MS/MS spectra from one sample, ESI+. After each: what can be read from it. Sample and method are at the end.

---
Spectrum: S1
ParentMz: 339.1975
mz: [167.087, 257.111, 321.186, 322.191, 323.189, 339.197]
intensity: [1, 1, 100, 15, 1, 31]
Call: Neutral losses: H2O to 321.186. Tentative formulas, best first: C22H27O3+, score 0.60. If right, neutral C22H26O3, [M+H]+. RT 4.3 min.

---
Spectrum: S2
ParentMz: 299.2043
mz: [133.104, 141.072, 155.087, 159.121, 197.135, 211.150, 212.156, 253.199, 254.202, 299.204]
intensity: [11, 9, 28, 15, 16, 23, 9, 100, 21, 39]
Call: Neutral losses: CH2O2 to 253.199. Tentative formulas, best first: C17H31O2S+, score 0.35. RT 4.3 min.

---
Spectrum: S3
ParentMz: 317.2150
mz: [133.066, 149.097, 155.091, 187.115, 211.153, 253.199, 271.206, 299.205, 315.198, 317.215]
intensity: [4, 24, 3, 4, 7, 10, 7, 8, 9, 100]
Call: Neutral losses: H2O to 299.205, CH2O2 + H2O to 253.199. RT 4.3 min.

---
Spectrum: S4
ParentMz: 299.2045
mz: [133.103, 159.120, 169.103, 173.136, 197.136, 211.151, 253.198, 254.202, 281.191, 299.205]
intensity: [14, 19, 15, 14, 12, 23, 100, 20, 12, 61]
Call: Neutral losses: CH2O2 to 253.198. Tentative formulas, best first: C17H31O2S+, score 0.26. RT 4.3 min.

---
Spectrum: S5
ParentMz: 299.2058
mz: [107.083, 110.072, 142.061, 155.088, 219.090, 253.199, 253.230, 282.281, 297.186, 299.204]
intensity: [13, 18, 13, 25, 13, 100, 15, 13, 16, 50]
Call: Neutral losses: CH2O2 to 253.199. RT 4.3 min.

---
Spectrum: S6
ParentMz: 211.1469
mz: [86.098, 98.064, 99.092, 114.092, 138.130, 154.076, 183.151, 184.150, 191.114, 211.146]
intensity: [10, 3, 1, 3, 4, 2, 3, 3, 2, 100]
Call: Neutral losses: CO to 183.151. Fragments with one fitting formula: 114.092 C6H12NO+. RT 4.3 min.

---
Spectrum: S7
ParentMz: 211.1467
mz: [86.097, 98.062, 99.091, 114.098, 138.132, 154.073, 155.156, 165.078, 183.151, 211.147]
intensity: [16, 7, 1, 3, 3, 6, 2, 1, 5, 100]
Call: Neutral losses: CO to 183.151. RT 4.4 min.

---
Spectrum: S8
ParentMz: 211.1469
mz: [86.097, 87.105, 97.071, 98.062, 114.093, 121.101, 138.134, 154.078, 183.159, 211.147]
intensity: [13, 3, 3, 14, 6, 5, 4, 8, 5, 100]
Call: Fragments with one fitting formula: 121.101 C9H13+. RT 4.4 min.

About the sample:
Acquired on: maXis
Method: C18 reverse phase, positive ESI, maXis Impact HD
Run type: blank
Study: HMP cultures full set
Keywords: bacteria, cultures, gut
MassIVE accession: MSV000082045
